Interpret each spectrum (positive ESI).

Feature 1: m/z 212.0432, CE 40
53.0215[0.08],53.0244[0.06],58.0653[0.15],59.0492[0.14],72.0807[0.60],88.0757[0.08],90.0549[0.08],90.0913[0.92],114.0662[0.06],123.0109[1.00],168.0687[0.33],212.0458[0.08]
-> Ion formula probably C4H11N3O5P+. The spectrum may be mixed. RT = 9.9 min

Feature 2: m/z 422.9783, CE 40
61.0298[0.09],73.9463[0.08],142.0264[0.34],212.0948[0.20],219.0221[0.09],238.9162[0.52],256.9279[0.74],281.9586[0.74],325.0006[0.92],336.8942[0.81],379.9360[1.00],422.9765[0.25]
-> Reads as inorganic or metal-containing ion. RT = 9.9 min

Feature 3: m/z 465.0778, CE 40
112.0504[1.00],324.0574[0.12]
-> Ion formula probably C11H23N4O12P2+. This ion alone may not settle the call. RT = 10.0 min.
Peak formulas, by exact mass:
112.0504 = C4H6N3O+

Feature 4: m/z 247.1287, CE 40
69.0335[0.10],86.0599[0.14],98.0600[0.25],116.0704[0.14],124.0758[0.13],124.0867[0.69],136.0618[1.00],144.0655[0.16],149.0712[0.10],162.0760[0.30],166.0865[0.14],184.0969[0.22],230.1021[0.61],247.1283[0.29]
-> Ion formula probably C10H19N2O5+. The spectrum may be mixed. RT = 9.9 min.
Peak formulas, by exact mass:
69.0335 = C4H5O+
86.0599 = C4H8NO+
98.0600 = C5H8NO+
116.0704 = C5H10NO2+
124.0758 = C7H10NO+
144.0655 = C6H10NO3+
149.0712 = C8H9N2O+ loss of C2H10O4
162.0760 = C6H12NO4+ loss of C4H7NO
166.0865 = C9H12NO2+ loss of CH7NO3
184.0969 = C9H14NO3+ loss of CH5NO2
230.1021 = C10H16NO5+ loss of NH3
247.1283 = C10H19N2O5+ precursor

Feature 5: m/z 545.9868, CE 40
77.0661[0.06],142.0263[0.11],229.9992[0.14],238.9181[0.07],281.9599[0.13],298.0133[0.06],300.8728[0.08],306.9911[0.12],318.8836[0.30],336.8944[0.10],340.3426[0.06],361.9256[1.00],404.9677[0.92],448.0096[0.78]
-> Reads as inorganic or metal-containing ion. RT = 9.9 min

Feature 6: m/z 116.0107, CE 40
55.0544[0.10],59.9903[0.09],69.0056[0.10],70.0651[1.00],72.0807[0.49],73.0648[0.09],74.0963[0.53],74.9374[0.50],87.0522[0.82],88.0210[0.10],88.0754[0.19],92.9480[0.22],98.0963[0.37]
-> No annotation. RT = 10.0 min

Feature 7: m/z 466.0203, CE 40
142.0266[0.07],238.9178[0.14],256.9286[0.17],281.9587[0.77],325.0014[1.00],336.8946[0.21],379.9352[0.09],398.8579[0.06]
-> Reads as inorganic or metal-containing ion. RT = 9.9 min

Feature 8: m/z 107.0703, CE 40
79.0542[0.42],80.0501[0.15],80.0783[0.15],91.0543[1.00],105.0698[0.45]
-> Ion formula probably C4H11O3+. This spectrum alone may not be enough to confirm it. Some main peaks are unassigned, so the spectrum may be mixed. RT = 10.0 min

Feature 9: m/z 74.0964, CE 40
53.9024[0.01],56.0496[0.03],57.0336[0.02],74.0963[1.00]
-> The ion is C4H12N+. RT = 10.0 min

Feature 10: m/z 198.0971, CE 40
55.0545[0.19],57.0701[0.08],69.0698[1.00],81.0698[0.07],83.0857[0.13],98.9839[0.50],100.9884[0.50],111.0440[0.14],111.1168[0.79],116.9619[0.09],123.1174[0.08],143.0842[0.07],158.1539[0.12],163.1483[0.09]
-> Ion formula probably C6H16NO6+. RT = 10.0 min

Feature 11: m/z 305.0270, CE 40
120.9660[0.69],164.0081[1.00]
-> [2M+Na]+ of C2H8NO4P, probably Ethanolamine phosphate, NCCOP(=O)(O)O. Class: Organic phosphoric acids and derivatives. This ion alone may not settle the call. RT = 9.9 min.
Peak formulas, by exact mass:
164.0081 = C2H8NNaO4P+

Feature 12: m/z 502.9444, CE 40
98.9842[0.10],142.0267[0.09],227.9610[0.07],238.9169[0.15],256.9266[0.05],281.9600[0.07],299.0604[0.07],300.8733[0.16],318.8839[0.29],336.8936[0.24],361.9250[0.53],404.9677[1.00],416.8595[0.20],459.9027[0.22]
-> Reads as inorganic or metal-containing ion. RT = 9.9 min

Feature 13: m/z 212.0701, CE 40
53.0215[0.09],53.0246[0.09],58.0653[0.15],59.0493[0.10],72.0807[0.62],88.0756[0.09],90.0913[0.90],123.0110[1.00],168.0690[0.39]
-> By mass alone: 90.0913 C4H12NO+, 88.0756 C4H10NO+, 72.0807 C4H10N+, 59.0493 C3H7O+, 58.0653 C3H8N+. The spectrum may be mixed. RT = 9.9 min

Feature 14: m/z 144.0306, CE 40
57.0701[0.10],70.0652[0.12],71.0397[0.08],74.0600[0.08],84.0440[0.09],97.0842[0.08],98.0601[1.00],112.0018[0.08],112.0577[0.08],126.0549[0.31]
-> By mass alone: 84.0440 C4H6NO+. RT = 10.0 min

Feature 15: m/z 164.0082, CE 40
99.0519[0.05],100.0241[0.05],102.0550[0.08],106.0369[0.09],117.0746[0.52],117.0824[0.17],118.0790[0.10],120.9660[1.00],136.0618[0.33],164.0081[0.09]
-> [M+Na]+ of C2H8NO4P: Ethanolamine phosphate, NCCOP(=O)(O)O. RT = 9.9 min

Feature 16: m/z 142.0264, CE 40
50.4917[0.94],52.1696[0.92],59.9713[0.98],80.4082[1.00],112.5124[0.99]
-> Ion formula probably C2H9NO4P+. This scan alone may not settle the call. Some main peaks are unassigned, so the spectrum may be mixed. RT = 10.0 min

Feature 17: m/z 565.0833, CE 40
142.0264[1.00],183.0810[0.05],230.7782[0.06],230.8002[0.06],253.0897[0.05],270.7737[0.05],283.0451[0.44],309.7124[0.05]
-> Tentatively dTDP-D-glucose, Cc1cn(C2CC(O)C(COP(=O)(O)OP(=O)(O)OC3OC(CO)C(O)C(O)C3O)O2)c(=O)[nH]c1=O or a related isomer (C16H26N2O16P2, [M+H]+). RT = 9.9 min.
Peak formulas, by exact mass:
142.0264 = C2H9NO4P+
Ranked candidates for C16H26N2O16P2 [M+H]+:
dTDP-D-glucose, Cc1cn(C2CC(O)C(COP(=O)(O)OP(=O)(O)OC3OC(CO)C(O)C(O)C3O)O2)c(=O)[nH]c1=O: 66%
none of these: 34%

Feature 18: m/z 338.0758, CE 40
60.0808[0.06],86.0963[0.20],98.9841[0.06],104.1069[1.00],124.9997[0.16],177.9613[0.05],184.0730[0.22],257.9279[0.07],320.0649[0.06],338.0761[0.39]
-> Candidate ion formulas, none certain: C8H22NO9P2+ 0.15. By mass alone: 104.1069 C5H14NO+, 86.0963 C5H12N+, 60.0808 C3H10N+. RT = 10.0 min

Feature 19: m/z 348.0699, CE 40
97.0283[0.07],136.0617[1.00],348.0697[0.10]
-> Tentatively adenosine 5'-monophosphate, Nc1ncnc2c1ncn2C1OC(COP(=O)(O)O)C(O)C1O or a related isomer (C10H14N5O7P, [M+H]+). RT = 9.9 min.
Peak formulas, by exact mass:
97.0283 = C5H5O2+
136.0617 = C5H6N5+
348.0697 = C10H15N5O7P+ precursor
Ranked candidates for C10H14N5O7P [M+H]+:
adenosine 5'-monophosphate, Nc1ncnc2c1ncn2C1OC(COP(=O)(O)O)C(O)C1O: 41%
2'-Adenylic acid, Nc1ncnc2c1ncn2C1OC(CO)C(O)C1OP(=O)(O)O: 16%
Alpha-adenosine monophosphate, Nc1ncnc2ncn(C3OC(COP(=O)(O)O)C(O)C3O)c12: 4%
3'-AMP, Nc1ncnc2c1ncn2C1OC(CO)C(OP(=O)(O)O)C1O: 3%
none of these: 36%

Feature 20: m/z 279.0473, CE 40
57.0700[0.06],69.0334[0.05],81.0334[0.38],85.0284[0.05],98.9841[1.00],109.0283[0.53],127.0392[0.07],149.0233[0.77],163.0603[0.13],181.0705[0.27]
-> C6H16O10P+; most likely C6H15O10P as [M+H]+. No structure assigned. The spectrum may be mixed. RT = 10.0 min.
Peak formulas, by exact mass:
57.0700 = C4H9+
69.0334 = C4H5O+
81.0334 = C5H5O+
85.0284 = C4H5O2+
98.9841 = H4O4P+
109.0283 = C6H5O2+
127.0392 = C6H7O3+
181.0705 = C6H13O6+ loss of H3PO4
Ranked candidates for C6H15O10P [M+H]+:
O=P(O)(O)OC(O)C(O)C(O)C(O)C(O)CO: 15%
O=P(O)(O)OCC(O)C(O)C(O)C(O)C(O)O (in silico): 11%
none of these: 74%

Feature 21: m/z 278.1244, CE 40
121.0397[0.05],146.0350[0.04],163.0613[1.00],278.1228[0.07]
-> [M+H]+ of C12H15N5O3, probably Queuine, Nc1nc2[nH]cc(CNC3C=CC(O)C3O)c2c(=O)[nH]1. Class: Pyrrolopyrimidines. RT = 9.9 min.
Peak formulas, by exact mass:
121.0397 = C6H5N2O+
146.0350 = C7H4N3O+
163.0613 = C7H7N4O+
278.1228 = C12H16N5O3+ precursor
Ranked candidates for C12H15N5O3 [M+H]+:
Queuine, Nc1nc2[nH]cc(CNC3C=CC(O)C3O)c2c(=O)[nH]1: 83%
none of these: 17%

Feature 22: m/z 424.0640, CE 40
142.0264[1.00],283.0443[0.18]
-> Candidate ion formulas, none certain: C14H19NO12P+ 0.83. If right, neutral C14H18NO12P, [M+H]+. Assuming C14H19NO12P+: assigned ions: 283.0443 C12H11O8+, 142.0264 C2H9NO4P+. Mass differences fit C2H8NO4P to 283.0443. RT = 9.9 min

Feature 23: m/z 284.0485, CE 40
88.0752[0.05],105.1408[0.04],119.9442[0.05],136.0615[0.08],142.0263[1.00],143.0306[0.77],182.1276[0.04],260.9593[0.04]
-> Mass differences fit C2H8NO4P to 143.0306. By mass alone: 136.0615 C5H6N5+. RT = 9.9 min

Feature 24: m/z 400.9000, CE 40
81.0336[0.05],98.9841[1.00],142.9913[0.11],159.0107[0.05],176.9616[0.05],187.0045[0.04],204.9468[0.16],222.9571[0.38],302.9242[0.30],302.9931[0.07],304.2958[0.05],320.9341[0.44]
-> Reads as inorganic or metal-containing ion. RT = 10.0 min

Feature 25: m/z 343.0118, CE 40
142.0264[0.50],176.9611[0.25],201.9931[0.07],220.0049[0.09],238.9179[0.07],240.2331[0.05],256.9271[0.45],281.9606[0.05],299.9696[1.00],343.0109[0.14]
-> Reads as inorganic or metal-containing ion. RT = 9.9 min

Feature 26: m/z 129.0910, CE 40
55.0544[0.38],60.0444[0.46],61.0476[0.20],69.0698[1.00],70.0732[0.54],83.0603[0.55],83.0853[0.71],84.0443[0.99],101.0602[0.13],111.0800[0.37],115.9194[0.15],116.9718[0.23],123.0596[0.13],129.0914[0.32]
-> C7H13O2+; most likely C7H12O2 as [M+H]+. No structure assigned. The spectrum may be mixed. RT = 10.0 min

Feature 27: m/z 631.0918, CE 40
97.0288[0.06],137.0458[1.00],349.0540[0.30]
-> By mass alone: 137.0458 C5H5N4O+, 97.0288 C5H5O2+. RT = 9.9 min

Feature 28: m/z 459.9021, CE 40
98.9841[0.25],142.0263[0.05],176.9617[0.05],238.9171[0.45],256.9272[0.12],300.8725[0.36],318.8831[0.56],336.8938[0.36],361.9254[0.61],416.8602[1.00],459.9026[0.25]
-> Reads as inorganic or metal-containing ion. RT = 10.0 min

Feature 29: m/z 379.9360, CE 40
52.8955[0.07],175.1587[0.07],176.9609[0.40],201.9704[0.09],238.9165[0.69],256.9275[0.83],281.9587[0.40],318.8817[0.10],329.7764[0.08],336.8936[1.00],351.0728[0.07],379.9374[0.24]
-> Reads as inorganic or metal-containing ion. RT = 10.0 min

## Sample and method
MS platform: Thermo Q Exactive HF-X Orbitrap
Run type: pooled QC
Method: data-dependent MS/MS, positive mode
Sample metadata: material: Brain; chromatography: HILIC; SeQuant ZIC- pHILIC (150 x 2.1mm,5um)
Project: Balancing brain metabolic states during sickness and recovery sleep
